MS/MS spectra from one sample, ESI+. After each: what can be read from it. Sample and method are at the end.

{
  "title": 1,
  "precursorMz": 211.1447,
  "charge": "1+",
  "msms": [[211.1443, 1000, "C11H19N2O2+ precursor"], [193.1338, 174, "C11H17N2O+"], [97.0761, 168, "C5H9N2+"], [149.0599, 134], [105.0336, 70, "C7H5O+"], [111.0918, 57, "C6H11N2+"], [169.0497, 48], [141.0547, 24], [194.1373, 23], [165.1386, 19, "C10H17N2+"]]
}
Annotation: Tentative composition C11H19N2O2+. Elutes at 98 s.

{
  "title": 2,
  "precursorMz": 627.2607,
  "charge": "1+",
  "msms": [[126.0220, 1000, "C2H8NO3S+"], [333.2212, 630], [458.2358, 509], [476.2463, 466, "C23H40O8S+•"], [494.2570, 450], [464.2465, 341, "C25H38NO5S+"], [321.2211, 336], [315.2107, 279], [351.2319, 232], [208.0639, 197, "C7H14NO4S+"]]
}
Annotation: Likely formula C26H43NO11S2 ([M+NH4]+, ion C26H47N2O11S2+). Elutes at 98 s.

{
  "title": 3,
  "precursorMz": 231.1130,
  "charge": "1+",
  "msms": [[231.1129, 1000, "C13H15N2O2+ precursor"], [83.0606, 353, "C4H7N2+"], [186.1489, 307], [131.0491, 120, "C9H7O+"], [103.0543, 91, "C8H7+"], [158.1177, 90], [107.0492, 86, "C7H7O+"], [112.1121, 80], [135.0805, 57, "C9H11O+"], [195.1017, 53]]
}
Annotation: Likely formula C13H14N2O2 ([M+H]+, ion C13H15N2O2+). Elutes at 98 s.
Chance of each structure for C13H14N2O2 [M+H]+: 2-(2-methylimidazol-1-yl)-3-phenylpropanoic acid, Cc1nccn1C(Cc1ccccc1)C(=O)O 12%; not listed 88%

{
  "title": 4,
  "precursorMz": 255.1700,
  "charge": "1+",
  "msms": [[255.1699, 1000, "C13H23N2O3+ precursor"], [70.0655, 337, "C4H8N+"], [233.0108, 266], [237.1601, 262, "C13H21N2O2+"], [112.0870, 227], [87.0442, 135, "C4H7O2+"], [89.0598, 78], [239.1489, 55], [133.0859, 43], [123.0914, 43, "C7H11N2+"]]
}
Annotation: Tentative composition C13H23N2O3+. A better scan would help confirm this. Elutes at 100 s.

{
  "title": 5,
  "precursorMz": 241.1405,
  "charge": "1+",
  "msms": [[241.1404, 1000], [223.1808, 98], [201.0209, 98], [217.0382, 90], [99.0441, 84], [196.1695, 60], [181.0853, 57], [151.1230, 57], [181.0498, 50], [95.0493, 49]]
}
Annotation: Low-mass fragments fit 151.1230 C9H15N2+. Formula: undetermined. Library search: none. Elutes at 100 s.

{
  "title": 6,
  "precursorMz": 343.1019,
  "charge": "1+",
  "msms": [[89.0598, 1000, "C4H9O2+"], [133.0860, 603, "C6H13O3+"], [327.2012, 273], [181.0496, 267, "C9H9O4+"], [163.0755, 152, "C10H11O2+"], [177.1122, 134], [105.0336, 99, "C7H5O+"], [116.0707, 62], [87.0442, 43, "C4H7O2+"], [182.0531, 23]]
}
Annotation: Tentatively COc1cc(C(=O)OCC2OC(O)C(O)C(O)C2O)cc(OC)c1O or a related isomer (C15H20O10, [M+H-H2O]+). A better scan would help confirm this. Elutes at 101 s.
Chance of each structure for C15H20O10 [M+H-H2O]+: COc1cc(C(=O)OCC2OC(O)C(O)C(O)C2O)cc(OC)c1O 31%; Benzoic acid + 1O, 2MeO, O-Hex, COc1cc(C(=O)OC2OC(CO)C(O)C(O)C2O)cc(OC)c1O 5%; not listed 64%

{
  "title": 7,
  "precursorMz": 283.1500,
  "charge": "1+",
  "msms": [[283.1535, 1000, "C13H24NaO5+ precursor"], [89.0599, 252, "C4H9O2+"], [265.1566, 138], [133.0860, 124, "C6H13O3+"], [114.0663, 114], [239.1494, 91], [73.0288, 64, "C3H5O2+"], [163.0984, 35], [121.0650, 27, "C8H9O+"], [99.0443, 23, "C5H7O2+"]]
}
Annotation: Likely formula C13H24O5 ([M+Na]+, ion C13H24NaO5+). A better scan would help confirm this. Elutes at 101 s.

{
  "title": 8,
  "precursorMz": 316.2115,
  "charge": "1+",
  "msms": [[102.0914, 1000, "C5H12NO+"], [149.0599, 812, "C9H9O2+"], [194.0574, 478], [316.2119, 473, "C16H30NO5+ precursor"], [209.0811, 322], [197.0808, 294], [123.1169, 215, "C9H15+"], [263.0912, 203], [165.0547, 150, "C9H9O3+"], [105.0336, 149, "C7H5O+"]]
}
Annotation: Likely formula C16H29NO5 ([M+H]+, ion C16H30NO5+). A better scan would help confirm this. Elutes at 101 s.
Chance of each structure for C16H29NO5 [M+H]+: COC(=O)CCC(=O)OCCN1C(C)(C)CC(O)CC1(C)C 40%; C=C(CC(=O)OC)OOCCN1C(C)(C)CC(O)CC1(C)C 4%; not listed 56%

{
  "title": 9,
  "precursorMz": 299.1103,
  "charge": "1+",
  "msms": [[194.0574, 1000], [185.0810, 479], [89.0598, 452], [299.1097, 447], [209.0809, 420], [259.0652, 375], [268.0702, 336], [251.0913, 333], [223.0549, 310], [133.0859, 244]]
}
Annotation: Low-mass fragments fit 89.0598 C4H9O2+. Possible markers: 89.0598 (polyethylene glycol unit). Formula: undetermined. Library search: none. Elutes at 101 s.

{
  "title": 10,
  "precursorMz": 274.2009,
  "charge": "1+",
  "msms": [[121.0649, 1000, "C8H9O+"], [153.0911, 561], [95.0493, 553, "C6H7O+"], [155.1176, 326], [153.0659, 320], [211.1332, 316, "C12H19O3+"], [274.2001, 288, "C14H28NO4+ precursor"], [99.0442, 260, "C5H7O2+"], [107.0492, 241, "C7H7O+"], [127.0865, 237]]
}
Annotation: Composition C14H28NO4+; not identified further. A better scan would help confirm this. Elutes at 102 s.

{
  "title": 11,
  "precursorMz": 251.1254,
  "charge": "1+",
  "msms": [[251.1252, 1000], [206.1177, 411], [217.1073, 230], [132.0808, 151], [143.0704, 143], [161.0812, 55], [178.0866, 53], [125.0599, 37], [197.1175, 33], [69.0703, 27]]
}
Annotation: Tentative composition C12H20NaO4+. Elutes at 102 s.

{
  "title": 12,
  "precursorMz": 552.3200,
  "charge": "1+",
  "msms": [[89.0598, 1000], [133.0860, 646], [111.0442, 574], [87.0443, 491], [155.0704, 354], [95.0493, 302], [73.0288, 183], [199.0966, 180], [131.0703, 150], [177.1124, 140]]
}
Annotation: Low-mass fragments fit 155.0704 C8H11O3+, 111.0442 C6H7O2+, 95.0493 C6H7O+, 89.0598 C4H9O2+, 87.0443 C4H7O2+, 73.0288 C3H5O2+. Possible markers: 89.0598 (polyethylene glycol unit). Candidate ion formulas, none certain: C26H50NO9S+, score 0.31. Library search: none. Elutes at 103 s.

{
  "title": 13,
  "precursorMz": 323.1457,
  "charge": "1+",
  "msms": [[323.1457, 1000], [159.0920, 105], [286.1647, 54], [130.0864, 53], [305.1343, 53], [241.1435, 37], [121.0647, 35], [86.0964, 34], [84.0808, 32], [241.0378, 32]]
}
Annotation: Losses from the precursor: H2O to 305.1343. Low-mass fragments fit 130.0864 C6H12NO2+, 86.0964 C5H12N+, 84.0808 C5H10N+. Possible markers: 86.0964 (leucine or isoleucine immonium), 84.0808 (lysine or pipecolate immonium). Formula: undetermined. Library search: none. Elutes at 103 s.

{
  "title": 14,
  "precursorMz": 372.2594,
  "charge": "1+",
  "msms": [[89.0598, 1000, "C4H9O2+"], [133.0860, 836, "C6H13O3+"], [327.2012, 667, "C14H31O8+"], [103.0391, 278, "C4H7O3+"], [177.1123, 246, "C8H17O4+"], [328.2048, 123], [372.2595, 83, "C16H38NO8+ precursor"], [134.0893, 65], [87.0442, 61, "C4H7O2+"], [147.0653, 48, "C6H11O4+"]]
}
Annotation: Likely formula C16H34O8 ([M+NH4]+, ion C16H38NO8+). Elutes at 104 s.
Chance of each structure for C16H34O8 [M+NH4]+: CCOCCOCCOCCOCCOCCOCCOCCO 13%; not listed 87%

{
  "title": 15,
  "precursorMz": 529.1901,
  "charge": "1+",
  "msms": [[529.1889, 1000, "C22H34NaO13+ precursor"], [317.0845, 275, "C11H18NaO9+"], [205.0482, 103, "C9H10NaO4+"], [234.0877, 100, "C13H14O4+•"], [140.0678, 47], [397.1444, 33], [283.1511, 30, "C13H24NaO5+"], [368.2277, 30], [70.0655, 27], [318.0882, 27]]
}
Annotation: Likely formula C22H34O13 ([M+Na]+, ion C22H34NaO13+). Elutes at 104 s.

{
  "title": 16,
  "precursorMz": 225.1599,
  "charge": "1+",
  "msms": [[225.1602, 1000, "C12H21N2O2+ precursor"], [123.1169, 556, "C9H15+"], [85.0286, 545, "C4H5O2+"], [207.1373, 128], [125.1074, 91, "C7H13N2+"], [149.0963, 83, "C10H13O+"], [109.1013, 70, "C8H13+"], [81.0701, 66, "C6H9+"], [166.0863, 64, "C9H12NO2+"], [121.1013, 56, "C9H13+"]]
}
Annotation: Likely formula C12H20N2O2 ([M+H]+, ion C12H21N2O2+). A better scan would help confirm this. Elutes at 106 s.

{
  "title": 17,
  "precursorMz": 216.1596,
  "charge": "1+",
  "msms": [[181.0860, 1000], [198.1489, 549, "C11H20NO2+"], [216.1596, 322, "C11H22NO3+ precursor"], [199.0963, 306], [139.0754, 271, "C8H11O2+"], [111.0805, 269, "C7H11O+"], [180.1384, 170, "C11H18NO+"], [163.0755, 165], [95.0493, 136, "C6H7O+"], [135.0805, 125, "C9H11O+"]]
}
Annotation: Tentative composition C11H22NO3+. Elutes at 107 s.

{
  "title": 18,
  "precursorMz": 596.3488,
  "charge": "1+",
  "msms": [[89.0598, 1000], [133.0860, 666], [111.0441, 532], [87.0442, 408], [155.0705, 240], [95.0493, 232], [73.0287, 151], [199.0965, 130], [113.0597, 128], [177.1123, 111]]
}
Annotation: Low-mass fragments fit 155.0705 C8H11O3+, 111.0441 C6H7O2+, 95.0493 C6H7O+, 89.0598 C4H9O2+, 87.0442 C4H7O2+, 73.0287 C3H5O2+. Possible markers: 89.0598 (polyethylene glycol unit). Formula: undetermined. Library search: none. Elutes at 107 s.

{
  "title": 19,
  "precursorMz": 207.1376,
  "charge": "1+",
  "msms": [[149.0963, 1000, "C10H13O+"], [207.1375, 626, "C13H19O2+ precursor"], [95.0856, 620, "C7H11+"], [84.9599, 401], [123.0805, 335, "C8H11O+"], [85.0286, 302, "C4H5O2+"], [123.1168, 289, "C9H15+"], [107.0856, 245, "C8H11+"], [189.1273, 208, "C13H17O+"], [119.0856, 205, "C9H11+"]]
}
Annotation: Likely formula C13H18O2 ([M+H]+, ion C13H19O2+). Elutes at 108 s.
Chance of each structure for C13H18O2 [M+H]+: 3,5,5-trimethyl-4-[(E)-3-oxobut-1-enyl]cyclohex-3-en-1-one, CC(=O)C=CC1=C(C)CC(=O)CC1(C)C 7%; 4-Oxo-b-ionone, CC(=O)C=CC1=C(C)C(=O)CCC1(C)C 3%; not listed 90%

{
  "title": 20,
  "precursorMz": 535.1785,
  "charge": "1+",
  "msms": [[535.1783, 1000, "C24H32NaO12+ precursor"], [89.0598, 578, "C4H9O2+"], [133.0860, 342, "C6H13O3+"], [69.0339, 166, "C4H5O+"], [87.0442, 145, "C4H7O2+"], [113.0597, 114, "C6H9O2+"], [177.1125, 98, "C8H17O4+"], [111.0442, 97, "C6H7O2+"], [129.0548, 90, "C6H9O3+"], [161.0599, 90, "C10H9O2+"]]
}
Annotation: Likely formula C24H32O12 ([M+Na]+, ion C24H32NaO12+). A better scan would help confirm this. Elutes at 108 s.
Chance of each structure for C24H32O12 [M+Na]+: COc1cc(C(OC2OC(CO)C(O)C(O)C2O)C(CO)c2cc(OC)c(O)c(OC)c2)ccc1O (in silico) 11%; not listed 89%

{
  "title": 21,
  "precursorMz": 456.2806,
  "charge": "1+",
  "msms": [[411.2229, 1000, "C18H35O10+"], [89.0599, 871, "C4H9O2+"], [133.0860, 575, "C6H13O3+"], [87.0443, 450, "C4H7O2+"], [99.0443, 335, "C5H7O2+"], [111.0443, 317, "C6H7O2+"], [70.0655, 279, "C4H8N+"], [155.0704, 267, "C8H11O3+"], [140.0684, 244], [167.0704, 221, "C9H11O3+"]]
}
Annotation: Tentative composition C20H42NO10+. This ion alone may not settle the call. Elutes at 108 s.

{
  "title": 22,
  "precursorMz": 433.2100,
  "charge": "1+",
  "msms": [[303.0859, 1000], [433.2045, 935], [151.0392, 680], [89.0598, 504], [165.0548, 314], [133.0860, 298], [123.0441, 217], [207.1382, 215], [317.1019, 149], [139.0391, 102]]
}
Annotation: Low-mass fragments fit 139.0391 C7H7O3+, 133.0860 C6H13O3+, 123.0441 C7H7O2+, 89.0598 C4H9O2+. Possible markers: 133.0860 (polyethylene glycol unit), 89.0598 (polyethylene glycol unit). Formula: undetermined. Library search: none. Elutes at 109 s.

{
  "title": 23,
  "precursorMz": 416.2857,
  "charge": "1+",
  "msms": [[89.0599, 1000, "C4H9O2+"], [133.0860, 826, "C6H13O3+"], [371.2279, 428, "C16H35O9+"], [177.1123, 278, "C8H17O4+"], [416.2863, 102, "C18H42NO9+ precursor"], [372.2315, 80], [283.1748, 54, "C12H27O7+"], [134.0894, 51], [221.1391, 49, "C10H21O5+"], [87.0442, 44, "C4H7O2+"]]
}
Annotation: Likely formula C18H38O9 ([M+NH4]+, ion C18H42NO9+). Elutes at 109 s.
Chance of each structure for C18H38O9 [M+NH4]+: 3,6,9,12,15,18,21,24-octaoxahexacosan-1-ol, CCOCCOCCOCCOCCOCCOCCOCCOCCO 41%; not listed 59%

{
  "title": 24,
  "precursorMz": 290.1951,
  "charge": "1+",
  "msms": [[244.1544, 1000, "C12H22NO4+"], [144.1021, 565, "C7H14NO2+"], [98.0965, 564, "C6H12N+"], [139.0391, 424, "C7H7O3+"], [121.0649, 335, "C8H9O+"], [123.0440, 219, "C7H7O2+"], [169.0976, 203], [183.1019, 179], [116.1071, 174, "C6H14NO+"], [209.1534, 150, "C13H21O2+"]]
}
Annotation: Tentative composition C14H28NO5+. A better scan would help confirm this. Elutes at 109 s.

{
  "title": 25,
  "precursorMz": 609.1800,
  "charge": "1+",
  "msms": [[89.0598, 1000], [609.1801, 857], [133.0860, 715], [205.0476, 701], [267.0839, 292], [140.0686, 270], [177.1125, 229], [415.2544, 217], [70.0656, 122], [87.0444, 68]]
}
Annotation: Low-mass fragments fit 133.0860 C6H13O3+, 89.0598 C4H9O2+, 87.0444 C4H7O2+, 70.0656 C4H8N+. Possible markers: 133.0860 (polyethylene glycol unit), 89.0598 (polyethylene glycol unit). Formula: undetermined. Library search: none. Elutes at 110 s.

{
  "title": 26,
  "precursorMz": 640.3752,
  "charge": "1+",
  "msms": [[89.0598, 1000, "C4H9O2+"], [133.0860, 634, "C6H13O3+"], [111.0442, 435, "C6H7O2+"], [87.0442, 360, "C4H7O2+"], [95.0492, 211, "C6H7O+"], [155.0704, 159, "C8H11O3+"], [177.1122, 132, "C8H17O4+"], [73.0287, 109, "C3H5O2+"], [113.0598, 104, "C6H9O2+"], [243.1227, 101, "C12H19O5+"]]
}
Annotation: Tentative composition C26H58NO16+. This ion alone may not settle the call. Elutes at 111 s.

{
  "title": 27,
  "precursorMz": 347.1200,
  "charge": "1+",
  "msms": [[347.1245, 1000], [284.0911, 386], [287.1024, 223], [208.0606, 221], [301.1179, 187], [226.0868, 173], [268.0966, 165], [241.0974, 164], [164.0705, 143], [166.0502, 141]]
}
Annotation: Formula: undetermined. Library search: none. Elutes at 111 s.

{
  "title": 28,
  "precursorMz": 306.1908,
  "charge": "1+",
  "msms": [[207.1381, 1000, "C13H19O2+"], [225.1487, 562, "C13H21O3+"], [149.0962, 448, "C10H13O+"], [101.0598, 386, "C5H9O2+"], [243.1591, 372, "C13H23O4+"], [153.0910, 219, "C9H13O2+"], [143.1067, 211, "C8H15O2+"], [208.1414, 166], [99.0441, 152, "C5H7O2+"], [95.0492, 149, "C6H7O+"]]
}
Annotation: Likely formula C14H24O6 ([M+NH4]+, ion C14H28NO6+). Elutes at 112 s.

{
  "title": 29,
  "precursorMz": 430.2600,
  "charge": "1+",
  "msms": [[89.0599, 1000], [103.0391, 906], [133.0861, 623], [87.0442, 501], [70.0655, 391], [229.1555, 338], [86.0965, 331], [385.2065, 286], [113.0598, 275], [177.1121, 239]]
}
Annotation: Reads as magnesium adduct ion (MgC16H39N4O6Na+). Elutes at 112 s.

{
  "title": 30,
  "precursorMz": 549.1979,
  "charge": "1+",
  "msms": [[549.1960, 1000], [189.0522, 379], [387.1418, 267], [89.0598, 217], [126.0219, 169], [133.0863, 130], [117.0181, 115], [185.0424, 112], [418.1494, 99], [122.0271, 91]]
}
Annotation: Low-mass fragments fit 133.0863 C6H13O3+, 89.0598 C4H9O2+. Possible markers: 133.0863 (polyethylene glycol unit), 89.0598 (polyethylene glycol unit). Formula: undetermined. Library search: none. Elutes at 112 s.

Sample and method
Organism or sample type: Homo sapiens
MS platform: Q Exactive
Study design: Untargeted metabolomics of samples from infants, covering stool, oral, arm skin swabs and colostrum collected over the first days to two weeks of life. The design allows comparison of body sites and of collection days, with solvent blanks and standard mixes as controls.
Time: day 6
Material: feces
Method: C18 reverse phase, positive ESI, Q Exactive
Extract: ethanol-water (9:1)
MassIVE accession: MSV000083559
